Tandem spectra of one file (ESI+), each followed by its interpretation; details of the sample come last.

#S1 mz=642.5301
strong (>30%): 57.0704 [C4H9+] 71.0859 [C5H11+] 81.0701 [C6H9+] 95.0856 [C7H11+] 109.1013 [C8H13+] 411.3472 [C25H47O4+]
medium (5-30%): 67.0547 [C5H7+] 85.1013 [C6H13+] 155.1432 [C10H19O+] 425.3269 [C25H45O5+]
Call: Tentative composition C37H72NO7+. tR 7.3 min.

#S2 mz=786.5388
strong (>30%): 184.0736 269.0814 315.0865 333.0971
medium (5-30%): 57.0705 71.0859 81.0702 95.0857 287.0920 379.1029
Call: By mass alone: 95.0857 C7H11+, 81.0702 C6H9+, 71.0859 C5H11+, 57.0705 C4H9+. Formula: undetermined. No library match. tR 7.3 min.

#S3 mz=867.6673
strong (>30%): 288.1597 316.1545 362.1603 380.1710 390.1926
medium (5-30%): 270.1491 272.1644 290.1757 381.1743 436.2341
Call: Formula: undetermined. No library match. tR 7.3 min.

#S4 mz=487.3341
strong (>30%): 263.0835 [C14H16O3P+] 319.1461 [C18H24O3P+] 375.2089 [C22H32O3P+]
medium (5-30%): 57.0704 [C4H9+] 91.8924 195.0651 197.0812 376.2125 431.2717 [C26H40O3P+ loss of C4H8] 432.2749
Call: Likely formula C30H47O3P ([M+H]+, ion C30H48O3P+). tR 7.4 min.
Ranked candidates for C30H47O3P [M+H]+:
- CCP(=O)(Oc1ccc(C(C)(C)C)cc1C(C)(C)C)Oc1ccc(C(C)(C)C)cc1C(C)(C)C (in silico), p=0.13
- bis(2,4-ditert-butylphenyl) ethyl phosphite, CCOP(Oc1ccc(C(C)(C)C)cc1C(C)(C)C)Oc1ccc(C(C)(C)C)cc1C(C)(C)C, p=0.06
- bis(2,4-ditert-butyl-6-methylphenyl) hydrogen phosphite, Cc1cc(C(C)(C)C)cc(C(C)(C)C)c1OP(O)Oc1c(C)cc(C(C)(C)C)cc1C(C)(C)C, p=0.04
- something else, p=0.77

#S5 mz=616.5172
strong (>30%): 57.0704 [C4H9+] 71.0859 [C5H11+] 81.0701 [C6H9+] 85.1014 [C6H13+] 95.0857 [C7H11+] 109.1014 [C8H13+] 411.3474 [C25H47O4+] 412.3503
medium (5-30%): 155.1432 [C10H19O+] 257.2116 [C15H29O3+]
Call: Tentative composition C35H70NO7+. tR 7.4 min.

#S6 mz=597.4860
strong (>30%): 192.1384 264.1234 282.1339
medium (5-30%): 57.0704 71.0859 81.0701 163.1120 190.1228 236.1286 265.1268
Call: Tentative composition C37H66NaO4+. This ion alone may not settle the call. Some main peaks are unassigned, so the spectrum may be mixed. tR 7.4 min.

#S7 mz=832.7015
strong (>30%): 57.0705 [C4H9+] 67.0547 [C5H7+] 81.0701 [C6H9+] 83.0857 [C6H11+] 93.0700 [C7H9+] 95.0856 [C7H11+] 109.1014 [C8H13+] 121.1013 [C9H13+]
medium (5-30%): 71.0859 [C5H11+] 135.1170 [C10H15+]
Call: Tentative composition C51H94NO7+. tR 7.4 min.

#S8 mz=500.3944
strong (>30%): 125.0236 [C6H5O3+] 167.0341 [C8H7O4+]
medium (5-30%): 57.0705 [C4H9+] 71.0859 [C5H11+] 168.0374 169.0498 [C8H9O4+] 185.0445 [C8H9O5+] 241.1073 [C12H17O5+]
weak (<5%): 243.1233 [C12H19O5+] 259.1182 [C12H19O6+]
Call: Likely formula C28H50O6 ([M+NH4]+, ion C28H54NO6+). This scan alone may not settle the call. tR 7.4 min.

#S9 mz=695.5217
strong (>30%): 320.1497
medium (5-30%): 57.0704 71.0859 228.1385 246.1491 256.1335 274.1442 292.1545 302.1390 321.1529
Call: By mass alone: 71.0859 C5H11+, 57.0704 C4H9+. Formula: undetermined. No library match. tR 7.4 min.

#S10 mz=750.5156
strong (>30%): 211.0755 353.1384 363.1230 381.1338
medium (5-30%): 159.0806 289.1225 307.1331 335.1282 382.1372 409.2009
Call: Formula: undetermined. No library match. tR 7.4 min.

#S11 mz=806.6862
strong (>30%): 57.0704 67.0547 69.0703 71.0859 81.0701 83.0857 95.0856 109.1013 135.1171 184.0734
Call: By mass alone: 135.1171 C10H15+, 109.1013 C8H13+, 95.0856 C7H11+, 83.0857 C6H11+, 81.0701 C6H9+, 71.0859 C5H11+, 69.0703 C5H9+, 67.0547 C5H7+, 57.0704 C4H9+. Formula: undetermined. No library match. tR 7.4 min.

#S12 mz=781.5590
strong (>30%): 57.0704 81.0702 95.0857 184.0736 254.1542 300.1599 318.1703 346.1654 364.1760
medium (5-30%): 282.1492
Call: By mass alone: 95.0857 C7H11+, 81.0702 C6H9+, 57.0704 C4H9+. Formula: undetermined. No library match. tR 7.4 min.

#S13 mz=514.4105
strong (>30%): 109.0650 [C7H9O+] 181.0497 [C9H9O4+]
medium (5-30%): 57.0704 [C4H9+] 71.0859 [C5H11+] 137.0600 [C8H9O2+] 153.0548 [C8H9O3+] 182.0532 199.0603 [C9H11O5+] 255.1230 [C13H19O5+]
weak (<5%): 81.0702 [C6H9+]
Call: Tentative composition C29H56NO6+. This ion alone may not settle the call. tR 7.4 min.

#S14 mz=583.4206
strong (>30%): 207.0655 [C11H11O4+] 225.0761 [C11H13O5+]
medium (5-30%): 133.0653 [C9H9O+] 151.0757 [C9H11O2+] 161.0600 [C10H9O2+] 179.0705 [C10H11O3+] 189.0551 [C11H9O3+] 197.0810 [C10H13O4+] 226.0794 281.1382 [C15H21O5+]
Call: Tentative composition C33H59O8+. This ion alone may not settle the call. tR 7.4 min.

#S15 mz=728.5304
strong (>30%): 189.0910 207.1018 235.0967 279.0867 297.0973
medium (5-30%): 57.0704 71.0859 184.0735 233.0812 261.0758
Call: By mass alone: 71.0859 C5H11+, 57.0704 C4H9+. Formula: undetermined. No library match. tR 7.5 min.

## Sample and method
Organism or sample type: Mus musculus
Instrument: Q Exactive
Study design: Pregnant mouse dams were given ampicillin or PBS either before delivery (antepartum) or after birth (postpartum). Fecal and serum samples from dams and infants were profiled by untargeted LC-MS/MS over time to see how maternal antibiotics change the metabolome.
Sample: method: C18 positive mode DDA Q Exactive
Study: Maternal Infant Mouse Antibiotics
Tags: antibiotics, milk
Repository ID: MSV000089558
